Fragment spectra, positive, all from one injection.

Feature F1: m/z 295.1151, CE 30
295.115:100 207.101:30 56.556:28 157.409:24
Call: Ion formula C13H20NaO6+; adduct and structure open. Another ion of the same compound would help confirm this. The spectrum may be mixed. RT 28.8 min.

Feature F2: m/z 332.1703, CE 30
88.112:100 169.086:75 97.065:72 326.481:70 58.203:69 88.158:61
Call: Best ion formula, uncertain: C15H26NO7+. This scan alone may not settle the call. Confidence 0.88. The spectrum may be mixed. RT 28.8 min.
Annotated peaks: 88.112 = C5H14N+ | 97.065 = C6H9O+ | 169.086 = C9H13O3+

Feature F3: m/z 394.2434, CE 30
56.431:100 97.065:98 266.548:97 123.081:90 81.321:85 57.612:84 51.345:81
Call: Best ion formula, uncertain: C18H36NO8+. Another ion of the same compound would help confirm this. Much of the strong signal is not assigned to this ion. The spectrum may be mixed. RT 28.8 min.

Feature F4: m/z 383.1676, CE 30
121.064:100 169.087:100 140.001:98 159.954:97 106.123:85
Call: Ion formula C17H28NaO8+; adduct and structure open. Another ion of the same compound would help confirm this. The spectrum may be mixed. RT 28.8 min.

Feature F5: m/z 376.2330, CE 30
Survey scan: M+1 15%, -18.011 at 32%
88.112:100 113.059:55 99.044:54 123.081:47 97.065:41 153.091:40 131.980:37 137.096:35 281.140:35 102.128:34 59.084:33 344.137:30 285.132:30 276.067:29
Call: Best ion formula, uncertain: C18H34NO7+. This scan alone may not settle the call. Confidence 0.87. RT 28.8 min.
Annotated peaks: 88.112 = C5H14N+ | 97.065 = C6H9O+ | 99.044 = C5H7O2+ | 102.128 = C6H16N+ | 113.059 = C6H9O2+ | 123.081 = C8H11O+ | 137.096 = C9H13O+ | 153.091 = C9H13O2+

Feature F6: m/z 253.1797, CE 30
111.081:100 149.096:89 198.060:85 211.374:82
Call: Ion formula C15H25O3+; adduct and structure open. Confidence 0.95. The spectrum may be mixed. RT 28.8 min.
Ranked candidates: 2-Hydroxyisodavanone D, C=CC1(C)CCC(C(C)C(=O)C=CC(C)(C)O)O1 as [M+H]+ (0.26) | C=CC1(C)CCC(C(C)C2(O)CC(C(C)C)OO2)O1 as [M+H-H2O]+ (0.06) | none of these (0.68)
Annotated peaks: 111.081 = C7H11O+ | 149.096 = C10H13O+

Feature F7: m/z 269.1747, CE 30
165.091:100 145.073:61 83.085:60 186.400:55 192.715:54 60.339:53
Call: Best ion formula, uncertain: C15H25O4+. Another ion of the same compound would help confirm this. Much of the strong signal is not assigned to this ion. The spectrum may be mixed. RT 28.8 min.

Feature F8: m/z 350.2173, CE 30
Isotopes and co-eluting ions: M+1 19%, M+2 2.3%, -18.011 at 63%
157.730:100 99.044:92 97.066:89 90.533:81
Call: Ion formula C16H32NO7+; adduct and structure open. Much of the strong signal is not assigned to this ion. RT 28.8 min.

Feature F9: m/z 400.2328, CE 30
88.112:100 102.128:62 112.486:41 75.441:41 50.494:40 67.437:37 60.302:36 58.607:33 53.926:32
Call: Best ion formula, uncertain: C20H34NO7+. This scan alone may not settle the call. Much of the strong signal is not assigned to this ion. The spectrum may be mixed. RT 28.8 min.

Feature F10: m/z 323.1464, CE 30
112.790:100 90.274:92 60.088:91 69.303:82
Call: Ion formula C15H24NaO6+; adduct and structure open. Another ion of the same compound would help confirm this. Much of the strong signal is not assigned to this ion. The spectrum may be mixed. RT 28.8 min.

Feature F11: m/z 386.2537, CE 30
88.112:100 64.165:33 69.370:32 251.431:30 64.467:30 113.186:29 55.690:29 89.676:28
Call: Best ion formula, uncertain: C20H36NO6+. This scan alone may not settle the call. Much of the strong signal is not assigned to this ion. The spectrum may be mixed. RT 28.8 min.

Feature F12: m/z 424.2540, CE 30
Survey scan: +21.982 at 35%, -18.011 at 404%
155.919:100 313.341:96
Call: Best ion formula, uncertain: C19H38NO9+. Another ion of the same compound would help confirm this. Much of the strong signal is not assigned to this ion. RT 28.8 min.

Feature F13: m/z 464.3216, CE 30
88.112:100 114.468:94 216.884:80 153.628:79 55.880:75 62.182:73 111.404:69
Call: Best ion formula, uncertain: C23H46NO8+. Another ion of the same compound would help confirm this. Much of the strong signal is not assigned to this ion. The spectrum may be mixed. RT 28.8 min.

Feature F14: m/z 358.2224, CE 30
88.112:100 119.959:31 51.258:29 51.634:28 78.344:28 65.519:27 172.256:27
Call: Best ion formula, uncertain: C18H32NO6+. This scan alone may not settle the call. Much of the strong signal is not assigned to this ion. The spectrum may be mixed. RT 28.8 min.

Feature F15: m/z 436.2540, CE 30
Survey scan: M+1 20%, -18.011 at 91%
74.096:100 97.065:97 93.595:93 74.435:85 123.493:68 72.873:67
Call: Best ion formula, uncertain: C20H38NO9+. Another ion of the same compound would help confirm this. Much of the strong signal is not assigned to this ion. RT 28.8 min.

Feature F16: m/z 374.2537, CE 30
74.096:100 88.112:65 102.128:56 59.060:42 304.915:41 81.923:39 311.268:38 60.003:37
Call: Best ion formula, uncertain: C19H36NO6+. This scan alone may not settle the call. Confidence 0.87. The spectrum may be mixed. RT 28.8 min.
Annotated peaks: 74.096 = C4H12N+ | 88.112 = C5H14N+ | 102.128 = C6H16N+

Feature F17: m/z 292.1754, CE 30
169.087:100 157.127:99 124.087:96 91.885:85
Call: Best ion formula, uncertain: C13H26NO6+. Another ion of the same compound would help confirm this. Much of the strong signal is not assigned to this ion. The spectrum may be mixed. RT 28.8 min.

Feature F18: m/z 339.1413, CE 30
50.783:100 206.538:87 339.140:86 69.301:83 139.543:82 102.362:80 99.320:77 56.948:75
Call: Ion formula C15H24NaO7+; adduct and structure open. Another ion of the same compound would help confirm this. Much of the strong signal is not assigned to this ion. The spectrum may be mixed. RT 28.8 min.

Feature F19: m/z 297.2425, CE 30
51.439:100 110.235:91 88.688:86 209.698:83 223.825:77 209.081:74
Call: Best ion formula, uncertain: C18H33O3+. This scan alone may not settle the call. Much of the strong signal is not assigned to this ion. The spectrum may be mixed. RT 28.8 min.

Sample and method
Organism: Caenorhabditis elegans
Mass spectrometer: Thermo Orbitrap ID-X Tribrid
This injection: genotype: wild type; time: day 1 adult; medium: NGM plates with OP50, 51 mM NaCl; method: positive mode lipidomics, C18; material: whole worms (day 1 adults); chromatography: Reversed phase; Thermo Accucore Vanquish C18+ UHPLC (100 x 2.1mm, 1.5um)
Data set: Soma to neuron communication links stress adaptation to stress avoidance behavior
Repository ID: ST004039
